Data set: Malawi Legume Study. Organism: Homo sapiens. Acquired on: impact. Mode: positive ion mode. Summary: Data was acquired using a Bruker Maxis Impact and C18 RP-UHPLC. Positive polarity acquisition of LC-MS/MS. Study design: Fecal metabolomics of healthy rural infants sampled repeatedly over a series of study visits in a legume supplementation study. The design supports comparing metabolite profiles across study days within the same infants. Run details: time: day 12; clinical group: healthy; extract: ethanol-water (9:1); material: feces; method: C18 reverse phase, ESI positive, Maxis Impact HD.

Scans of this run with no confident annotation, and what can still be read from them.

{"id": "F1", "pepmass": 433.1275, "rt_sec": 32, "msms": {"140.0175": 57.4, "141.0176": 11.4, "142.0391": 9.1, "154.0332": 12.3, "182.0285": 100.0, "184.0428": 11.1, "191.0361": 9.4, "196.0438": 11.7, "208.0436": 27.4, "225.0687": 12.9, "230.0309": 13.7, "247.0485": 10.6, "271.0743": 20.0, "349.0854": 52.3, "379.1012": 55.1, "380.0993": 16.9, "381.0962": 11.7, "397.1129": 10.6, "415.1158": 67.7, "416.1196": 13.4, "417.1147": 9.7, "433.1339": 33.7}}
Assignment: Losses from the precursor: H2O to 415.1158, C6H10O5 to 271.0743.

{"id": "F2", "pepmass": 271.0751, "rt_sec": 32, "msms": {"140.0167": [100.0, "C6H6NOS+"], "141.0195": 8.1, "166.0333": [12.3, "C8H8NOS+"], "182.0268": [65.8, "C8H8NO2S+ (*Sc1cc(NC(C)=O)ccc1O)"], "183.0285": 6.3, "208.0433": [30.7, "C10H10NO2S+ (loss of CH5NO2)"], "225.0706": [17.0, "C10H13N2O2S+ (loss of CH2O2)"], "254.0506": 12.8, "271.0762": [41.2, "C11H15N2O4S+ (precursor)"]}}
Assignment: [M+H]+ of C11H14N2O4S, probably 3-(Cystein-S-yl)paracetamol, CC(=O)Nc1ccc(O)c(SCC(N)C(=O)O)c1. Likely class: Carboxylic acids and derivatives. Confidence 0.76.
Possible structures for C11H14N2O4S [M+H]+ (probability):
  3-(Cystein-S-yl)paracetamol, CC(=O)Nc1ccc(O)c(SCC(N)C(=O)O)c1 (0.76)
  other (0.24)

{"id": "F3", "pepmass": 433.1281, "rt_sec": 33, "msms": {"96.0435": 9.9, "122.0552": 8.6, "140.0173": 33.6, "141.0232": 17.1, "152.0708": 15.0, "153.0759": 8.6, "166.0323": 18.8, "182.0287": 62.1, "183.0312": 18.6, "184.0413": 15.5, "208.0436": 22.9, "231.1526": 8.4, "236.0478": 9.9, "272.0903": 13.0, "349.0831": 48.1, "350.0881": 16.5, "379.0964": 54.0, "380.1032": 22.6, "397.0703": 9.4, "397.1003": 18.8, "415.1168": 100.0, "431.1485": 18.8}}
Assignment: Losses from the precursor: H2O to 415.1168, 3 H2O to 379.0964. Candidate ion formulas, none certain: C17H25N2O9S+, score 0.15.

{"id": "F4", "pepmass": 271.0753, "rt_sec": 33, "msms": {"140.0162": [100.0, "C6H6NOS+"], "141.0180": 6.7, "166.0326": [15.1, "C8H8NOS+"], "182.0269": [84.6, "C8H8NO2S+ (*Sc1cc(NC(C)=O)ccc1O)"], "183.0304": 6.0, "208.0434": [28.5, "C10H10NO2S+ (loss of CH5NO2)"], "209.0461": 4.1, "225.0712": [16.8, "C10H13N2O2S+ (loss of CH2O2)"], "254.0497": [15.1, "C11H12NO4S+ (loss of NH3)"], "271.0738": [44.2, "C11H15N2O4S+ (precursor)"]}}
Assignment: [M+H]+ of C11H14N2O4S, probably 3-(Cystein-S-yl)paracetamol, CC(=O)Nc1ccc(O)c(SCC(N)C(=O)O)c1. Confidence 0.76.
Possible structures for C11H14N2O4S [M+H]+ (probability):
  3-(Cystein-S-yl)paracetamol, CC(=O)Nc1ccc(O)c(SCC(N)C(=O)O)c1 (0.76)
  other (0.24)

{"id": "F5", "pepmass": 285.0901, "rt_sec": 34, "msms": {"99.9863": [8.0, "C3H2NOS+"], "115.0723": 6.1, "123.0835": 8.9, "134.0308": 6.3, "140.0227": 8.2, "142.0281": 17.8, "146.0612": [7.0, "C9H8NO+"], "154.0289": 20.1, "155.0343": [12.9, "C7H7O4+"], "180.0438": 8.7, "184.0425": [11.5, "C8H10NO2S+"], "196.0387": 8.4, "230.0547": 6.3, "234.9996": 6.3, "239.0844": [45.0, "C11H15N2O2S+ (loss of CH2O2)"], "240.0649": 6.1, "240.0997": 13.1, "242.0066": 6.8, "247.2522": 11.2, "268.1206": 7.7, "277.0486": 9.6, "285.0914": [100.0, "C12H17N2O4S+ (precursor)"]}}
Assignment: C12H17N2O4S+; most likely C12H16N2O4S as [M+H]+. No structure assigned. Likely class: Carboxylic acids and derivatives. A better scan would help confirm this. Confidence 0.90.
Possible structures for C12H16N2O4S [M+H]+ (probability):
  CC(=O)Nc1ccc(O)c(SCCC(N)C(=O)O)c1 (in silico) (0.16)
  other (0.84)

{"id": "F6", "pepmass": 285.0916, "rt_sec": 36, "msms": {"109.1035": 5.0, "111.0819": 4.8, "125.0083": 5.7, "134.0268": [5.4, "C4H8NO2S+"], "142.0335": [11.3, "C6H8NOS+"], "144.0630": 6.8, "154.0329": [33.0, "C7H8NOS+"], "167.0225": 5.4, "180.0461": 9.0, "181.1550": 5.7, "184.0414": [15.8, "C8H10NO2S+"], "190.0228": 5.0, "195.0455": 5.4, "222.0667": 11.1, "231.0326": 6.8, "239.0625": 5.6, "239.0846": [38.2, "C11H15N2O2S+ (loss of CH2O2)"], "240.0986": 6.8, "243.0707": 6.8, "272.1783": 4.8, "283.1786": 6.3, "285.0909": [100.0, "C12H17N2O4S+ (precursor)"]}}
Assignment: C12H17N2O4S+; most likely C12H16N2O4S as [M+H]+. No structure assigned. Likely class: Carboxylic acids and derivatives. A better scan would help confirm this. Confidence 0.81.
Possible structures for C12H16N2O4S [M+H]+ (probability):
  CC(=O)Nc1ccc(O)c(SCCC(N)C(=O)O)c1 (in silico) (0.16)
  other (0.84)

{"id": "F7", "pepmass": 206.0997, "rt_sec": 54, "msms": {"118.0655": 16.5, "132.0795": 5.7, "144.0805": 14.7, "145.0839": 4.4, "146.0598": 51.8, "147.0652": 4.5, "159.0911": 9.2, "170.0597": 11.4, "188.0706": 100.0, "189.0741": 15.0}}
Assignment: Fragments with one fitting formula: 144.0805 C10H10N+, 118.0655 C8H8N+.

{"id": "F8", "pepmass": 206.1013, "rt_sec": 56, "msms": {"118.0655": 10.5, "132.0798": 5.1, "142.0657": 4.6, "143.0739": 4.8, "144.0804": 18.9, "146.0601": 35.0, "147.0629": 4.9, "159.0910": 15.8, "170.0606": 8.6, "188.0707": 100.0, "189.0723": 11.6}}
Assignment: Fragments with one fitting formula: 144.0804 C10H10N+, 118.0655 C8H8N+.

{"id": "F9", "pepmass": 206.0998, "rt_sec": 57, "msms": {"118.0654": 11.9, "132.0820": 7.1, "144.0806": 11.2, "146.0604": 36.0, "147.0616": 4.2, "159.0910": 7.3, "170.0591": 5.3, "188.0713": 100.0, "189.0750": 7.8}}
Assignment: Fragments with one fitting formula: 144.0806 C10H10N+, 132.0820 C9H10N+, 118.0654 C8H8N+.

{"id": "F10", "pepmass": 298.0970, "rt_sec": 62, "msms": {"95.0859": [8.6, "C7H11+"], "109.1004": [8.3, "C8H13+"], "111.1129": 6.3, "136.0614": [100.0, "C5H6N5+"], "137.0652": 20.8, "138.0725": 6.3, "144.0321": 6.3, "147.0848": 10.6, "164.1572": 16.2, "167.0089": 7.6, "168.1474": 7.3, "179.1495": 9.2, "182.0738": [6.9, "C8H12N3S+"], "189.0217": [7.9, "C8H5N4S+"], "217.1926": 8.9, "236.9054": 7.3, "250.9397": 19.1, "256.1075": 6.3, "257.2549": 10.6, "274.9707": 7.3, "275.1677": 8.9, "298.0974": [23.8, "C11H16N5O3S+ (precursor)"]}}
Assignment: [M+H]+ of C11H15N5O3S; a weak lead is 5'-methylthioadenosine, CSCC1OC(n2cnc3c(N)ncnc32)C(O)C1O or something close to it. A better scan would help confirm this. Confidence 0.54.
Possible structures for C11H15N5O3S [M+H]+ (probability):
  5'-methylthioadenosine, CSCC1OC(n2cnc3c(N)ncnc32)C(O)C1O (0.25)
  CC1(n2cnc3c(N)ncnc32)OC(CO)C(O)C1S (0.03)
  other (0.72)

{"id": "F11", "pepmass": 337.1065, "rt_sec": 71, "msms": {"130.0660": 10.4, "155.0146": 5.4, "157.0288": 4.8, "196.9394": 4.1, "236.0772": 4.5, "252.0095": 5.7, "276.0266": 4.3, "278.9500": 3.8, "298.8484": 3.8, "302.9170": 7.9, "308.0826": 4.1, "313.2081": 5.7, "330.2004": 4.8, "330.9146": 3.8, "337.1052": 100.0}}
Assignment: Ion formula C18H18NaO5+; adduct and structure open. Another ion of the same compound would help confirm this.

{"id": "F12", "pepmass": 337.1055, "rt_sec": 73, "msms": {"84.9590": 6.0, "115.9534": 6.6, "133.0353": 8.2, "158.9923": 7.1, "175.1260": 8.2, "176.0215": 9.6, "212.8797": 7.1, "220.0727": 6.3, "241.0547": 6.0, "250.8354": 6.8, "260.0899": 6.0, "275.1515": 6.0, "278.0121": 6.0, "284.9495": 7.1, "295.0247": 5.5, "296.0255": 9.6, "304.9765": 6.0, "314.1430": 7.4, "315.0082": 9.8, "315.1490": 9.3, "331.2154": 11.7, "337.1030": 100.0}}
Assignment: Tentative composition C18H18NaO5+. Another ion of the same compound would help confirm this.

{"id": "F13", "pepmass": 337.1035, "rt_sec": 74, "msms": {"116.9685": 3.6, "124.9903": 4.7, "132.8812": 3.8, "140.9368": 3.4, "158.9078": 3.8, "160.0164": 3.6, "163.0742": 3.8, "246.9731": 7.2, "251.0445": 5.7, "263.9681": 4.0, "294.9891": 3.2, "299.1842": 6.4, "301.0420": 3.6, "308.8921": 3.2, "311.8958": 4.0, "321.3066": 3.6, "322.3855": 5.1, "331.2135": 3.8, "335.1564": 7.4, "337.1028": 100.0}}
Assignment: Tentative composition C18H18NaO5+. Another ion of the same compound would help confirm this.

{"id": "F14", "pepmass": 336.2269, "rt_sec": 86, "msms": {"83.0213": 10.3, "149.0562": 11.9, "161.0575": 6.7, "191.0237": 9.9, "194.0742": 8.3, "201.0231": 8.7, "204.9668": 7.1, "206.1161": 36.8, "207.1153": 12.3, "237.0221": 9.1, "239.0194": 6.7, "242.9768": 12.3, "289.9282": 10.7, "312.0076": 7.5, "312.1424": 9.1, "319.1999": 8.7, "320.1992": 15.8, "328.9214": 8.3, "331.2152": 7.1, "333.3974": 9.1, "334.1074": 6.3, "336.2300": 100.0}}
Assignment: Ion formula C18H30N3O3+; adduct and structure open. A better scan would help confirm this.

{"id": "F15", "pepmass": 208.0597, "rt_sec": 89, "msms": {"136.0843": 6.1, "144.0473": 8.9, "148.0417": 6.1, "162.0081": 16.6, "162.0547": [100.0, "C9H8NO2+ (loss of CH2O2)"], "163.0638": 5.4, "172.9503": 7.3, "185.0186": 6.4, "190.0491": [43.3, "C10H8NO3+ (loss of H2O)"], "198.9359": 11.1, "202.9883": 8.6, "204.9759": 5.4, "206.1461": 10.8, "208.0598": [20.1, "C10H10NO4+ (precursor)"]}}
Assignment: C10H10NO4+; most likely C10H9NO4 as [M+H]+. No structure assigned. A better scan would help confirm this. Confidence 0.74.

{"id": "F16", "pepmass": 208.0607, "rt_sec": 90, "msms": {"83.0829": 4.1, "123.0446": [4.6, "C7H7O2+ (loss of C3H3NO2)"], "143.9986": 4.3, "148.0400": [10.5, "C8H6NO2+ (loss of C2H4O2)"], "158.0077": 6.0, "162.0545": [100.0, "C9H8NO2+ (loss of CH2O2)"], "163.0548": 9.4, "181.9533": 4.8, "184.9762": 4.8, "189.0440": 4.1, "190.0483": 20.3, "208.0620": [19.5, "C10H10NO4+ (precursor)"]}}
Assignment: C10H10NO4+; most likely C10H9NO4 as [M+H]+. No structure assigned. A better scan would help confirm this. Confidence 0.90.
Possible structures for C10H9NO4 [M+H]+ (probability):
  2-(6-hydroxy-2-oxo-1,3-dihydroindol-3-yl)acetic acid, O=C(O)CC1C(=O)Nc2cc(O)ccc21 (0.14)
  2-(5-hydroxy-2-oxo-1,3-dihydroindol-3-yl)acetic acid, O=C(O)CC1C(=O)Nc2ccc(O)cc21 (in silico) (0.05)
  other (0.81)

{"id": "F17", "pepmass": 335.0681, "rt_sec": 97, "msms": {"98.9777": 12.7, "130.0866": [10.9, "C6H12NO2+"], "150.0650": 9.1, "151.0975": 8.1, "152.0141": 10.9, "153.0361": [8.1, "C8H9OS+"], "192.0349": 9.5, "198.9674": [8.6, "C5H4NaO5S+"], "204.7724": 8.1, "206.1185": [33.9, "C12H16NO2+"], "248.0412": 16.3, "273.0070": 17.7, "279.1541": 8.6, "282.0351": 29.4, "284.0163": 10.9, "289.1553": 9.5, "293.0587": 8.1, "298.0536": 13.6, "308.8927": 8.6, "309.8804": 10.9, "321.9974": 10.9, "335.0670": [100.0, "C13H16N2NaO5S+ (precursor)"]}}
Assignment: [M+Na]+ of C13H16N2O5S; best candidate, uncertain: Acetaminophen mercapturate, CC(=O)Nc1ccc(O)c(SCC(NC(C)=O)C(=O)O)c1. Likely class: Carboxylic acids and derivatives. Another ion of the same compound would help confirm this. Confidence 0.70.

{"id": "F18", "pepmass": 313.0856, "rt_sec": 100, "msms": {"105.0323": [8.6, "C7H5O+"], "130.0458": 8.2, "140.0158": [54.9, "C6H6NOS+"], "149.0586": [24.0, "C9H9O2+"], "166.0312": [42.4, "C8H8NOS+"], "167.0439": [16.4, "C7H7N2O3+"], "182.0271": [63.5, "C8H8NO2S+ (*Sc1cc(NC(C)=O)ccc1O)"], "184.0383": [17.8, "C11H6NO2+"], "192.9140": 8.2, "208.0430": [100.0, "C10H10NO2S+"], "209.0500": 20.1, "210.0369": 13.8, "212.0374": [8.2, "C9H10NO3S+"], "225.0693": [12.5, "C10H13N2O2S+ (loss of C3H4O3)"], "229.0618": [10.5, "C12H9N2O3+ (loss of CH8O2S)"], "240.8750": 10.2, "253.0644": [31.2, "C11H13N2O3S+ (loss of C2H4O2)"], "271.0742": [43.8, "C11H15N2O4S+ (loss of C2H2O)"], "275.1138": 9.5, "295.0768": [21.4, "C13H15N2O4S+ (loss of H2O)"], "303.1907": 15.8, "311.2749": 8.9}}
Assignment: [M+H]+ of C13H16N2O5S, probably Acetaminophen mercapturate, CC(=O)Nc1ccc(O)c(SCC(NC(C)=O)C(=O)O)c1. Likely class: Carboxylic acids and derivatives. Confidence 0.71.
Possible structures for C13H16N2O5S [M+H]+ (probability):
  Acetaminophen mercapturate, CC(=O)Nc1ccc(O)c(SCC(NC(C)=O)C(=O)O)c1 (0.71)
  other (0.29)

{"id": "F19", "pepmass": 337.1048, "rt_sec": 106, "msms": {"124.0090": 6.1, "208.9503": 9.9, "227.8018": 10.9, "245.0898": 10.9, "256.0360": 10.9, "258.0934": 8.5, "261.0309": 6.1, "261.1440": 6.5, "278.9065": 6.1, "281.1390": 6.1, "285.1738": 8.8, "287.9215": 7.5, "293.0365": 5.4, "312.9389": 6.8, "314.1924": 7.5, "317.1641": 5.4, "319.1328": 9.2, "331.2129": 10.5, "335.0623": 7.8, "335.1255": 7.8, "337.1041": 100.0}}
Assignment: Tentative composition C18H18NaO5+. Another ion of the same compound would help confirm this.

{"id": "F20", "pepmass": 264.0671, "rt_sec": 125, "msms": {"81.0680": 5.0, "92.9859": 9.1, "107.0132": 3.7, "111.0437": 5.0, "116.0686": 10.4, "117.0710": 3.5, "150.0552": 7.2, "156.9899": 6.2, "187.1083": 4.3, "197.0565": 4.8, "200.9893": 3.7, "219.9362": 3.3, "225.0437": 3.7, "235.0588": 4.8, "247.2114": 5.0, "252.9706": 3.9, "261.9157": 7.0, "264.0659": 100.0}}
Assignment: Ion formula C11H15NNaO3S+; adduct and structure open. Another ion of the same compound would help confirm this.

{"id": "F21", "pepmass": 192.0656, "rt_sec": 129, "msms": {"80.9426": 6.4, "86.0935": 6.9, "100.9901": 5.0, "116.9884": 7.8, "122.9697": 4.7, "128.0517": 19.7, "135.0450": [13.6, "C8H7O2+ (loss of C2H3NO)"], "144.0834": 6.4, "146.0600": [100.0, "C9H8NO+ (loss of CH2O2)"], "148.0684": 10.0, "168.9440": 7.8, "174.0576": 32.8}}
Assignment: [M+H]+ of C10H9NO3; best candidate, uncertain: (2-oxo-2,3-dihydro-1H-indol-3-yl)acetic acid, O=C(O)CC1C(O)=Nc2ccccc21. A better scan would help confirm this. Confidence 0.57.
Possible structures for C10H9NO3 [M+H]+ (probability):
  (2-oxo-2,3-dihydro-1H-indol-3-yl)acetic acid, O=C(O)CC1C(O)=Nc2ccccc21 (0.57)
  5-hydroxyindole-3-acetic acid, O=C(O)Cc1c[nH]c2ccc(O)cc12 (0.04)
  other (0.39)

{"id": "F22", "pepmass": 271.0327, "rt_sec": 130, "msms": {"92.0477": 19.9, "98.0588": 6.2, "108.0451": [9.5, "C6H6NO+"], "110.0387": 5.3, "116.0291": 5.3, "120.9874": 5.8, "124.0705": 5.8, "135.1119": 5.8, "140.0156": [7.4, "C6H6NOS+"], "152.9769": 6.5, "156.0110": [100.0, "C6H6NO2S+"], "164.0797": 5.3, "173.0476": 5.3, "188.9204": 8.3, "219.0171": 5.8, "220.0224": 7.2, "224.9714": 7.6, "234.0187": 5.6, "248.0188": 7.6, "249.0594": 5.8, "266.0335": 7.6, "271.0339": [53.2, "C9H11N4O2S2+ (precursor)"]}}
Assignment: [M+H]+ of C9H10N4O2S2; best candidate, uncertain: sulfamethizole, Cc1nnc(NS(=O)(=O)c2ccc(N)cc2)s1. Likely class: Benzene and substituted derivatives. Confidence 0.56.
Possible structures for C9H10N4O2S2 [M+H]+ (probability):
  sulfamethizole, Cc1nnc(NS(=O)(=O)c2ccc(N)cc2)s1 (0.56)
  other (0.44)
